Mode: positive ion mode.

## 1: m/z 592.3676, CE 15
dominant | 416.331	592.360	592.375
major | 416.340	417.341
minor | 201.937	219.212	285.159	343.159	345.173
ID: Tentative composition C29H54NO11+. The call may need more than this one scan. The spectrum may be mixed. tR 8.0 min.

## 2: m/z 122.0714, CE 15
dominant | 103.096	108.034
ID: Tentative composition C6H8N3+. Possibly formed in the source. Much of the strong signal is not assigned to this ion. tR 8.2 min.

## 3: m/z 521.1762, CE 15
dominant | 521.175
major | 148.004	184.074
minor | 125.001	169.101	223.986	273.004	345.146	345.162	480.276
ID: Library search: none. No formula scored well. Neutral losses: C6H8O6 to 345.146. Low-mass fragments fit 169.101 C13H13+. tR 8.2 min.

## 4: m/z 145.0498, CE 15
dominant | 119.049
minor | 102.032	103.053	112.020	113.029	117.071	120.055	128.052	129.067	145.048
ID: Tentative composition C6H9O4+. Possibly formed in the source. Much of the strong signal is not assigned to this ion. tR 8.3 min.

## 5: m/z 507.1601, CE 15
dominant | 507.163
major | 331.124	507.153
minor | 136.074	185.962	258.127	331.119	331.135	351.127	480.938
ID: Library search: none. No formula scored well. tR 8.5 min.

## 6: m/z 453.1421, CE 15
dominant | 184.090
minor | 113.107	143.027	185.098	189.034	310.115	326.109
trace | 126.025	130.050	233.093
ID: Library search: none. Candidate ion formulas, none certain: C19H25N4O7S+, score 0.32. Low-mass fragments fit 113.107 C6H13N2+. tR 9.0 min.

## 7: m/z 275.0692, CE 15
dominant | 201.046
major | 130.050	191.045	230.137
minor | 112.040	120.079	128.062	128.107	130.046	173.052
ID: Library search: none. Candidate ion formulas, none certain: C10H15N2O5S+, score 0.11. Low-mass fragments fit 130.050 C5H8NO3+, 112.040 C5H6NO2+. tR 9.0 min.

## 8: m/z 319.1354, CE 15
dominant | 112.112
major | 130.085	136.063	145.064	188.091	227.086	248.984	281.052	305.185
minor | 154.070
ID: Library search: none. No formula scored well. Low-mass fragments fit 112.112 C7H14N+. tR 9.1 min.

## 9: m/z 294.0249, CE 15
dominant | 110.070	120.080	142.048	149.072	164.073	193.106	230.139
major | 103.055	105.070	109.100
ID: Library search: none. No formula scored well. tR 9.2 min.

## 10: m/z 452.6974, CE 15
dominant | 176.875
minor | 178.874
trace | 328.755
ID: Reads as inorganic or metal-containing ion. This scan alone may not settle the call. tR 9.4 min.

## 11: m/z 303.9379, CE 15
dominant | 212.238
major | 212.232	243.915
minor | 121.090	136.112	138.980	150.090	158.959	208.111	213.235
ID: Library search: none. No formula scored well. tR 9.9 min.

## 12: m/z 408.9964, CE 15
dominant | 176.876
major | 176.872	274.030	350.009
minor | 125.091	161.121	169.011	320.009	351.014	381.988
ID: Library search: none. No formula scored well. The spectrum may be mixed. tR 10.0 min.

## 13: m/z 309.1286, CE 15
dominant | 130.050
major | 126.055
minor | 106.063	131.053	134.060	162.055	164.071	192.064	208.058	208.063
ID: Tentatively NC(=O)CCC(NCC(=O)C(O)C(O)C(O)CO)C(=O)O or a related isomer (C11H20N2O8, [M+H]+). tR 10.5 min.
Peak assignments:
- 126.055 C6H8NO2+
- 130.050 C5H8NO3+
- 134.060 C8H8NO+
- 162.055 C9H8NO2+
- 164.071 C9H10NO2+
- 192.064 C10H10NO3+
Ranked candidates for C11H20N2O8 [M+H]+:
- NC(=O)CCC(NCC(=O)C(O)C(O)C(O)CO)C(=O)O 39%
- none of these 61%

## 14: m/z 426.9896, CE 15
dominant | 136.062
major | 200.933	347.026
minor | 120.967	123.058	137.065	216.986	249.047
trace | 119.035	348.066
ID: Tentatively Uridine 5'-diphosphate, O=c1ccn(C2OC(COP(=O)(O)OP(=O)(O)O)C(O)C2O)c(=O)[nH]1 (C9H14N2O12P2, [M+Na]+). tR 11.0 min.
Peak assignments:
- 347.026 C9H13N2NaO9P+ loss of HPO3
Ranked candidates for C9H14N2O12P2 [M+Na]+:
- Uridine 5'-diphosphate, O=c1ccn(C2OC(COP(=O)(O)OP(=O)(O)O)C(O)C2O)c(=O)[nH]1 57%
- none of these 43%

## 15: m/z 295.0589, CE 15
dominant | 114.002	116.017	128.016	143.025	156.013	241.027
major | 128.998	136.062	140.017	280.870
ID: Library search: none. No formula scored well. Neutral losses: 3 H2O to 241.027. tR 12.0 min.

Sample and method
Instrument: Waters SYNAPT G2-S
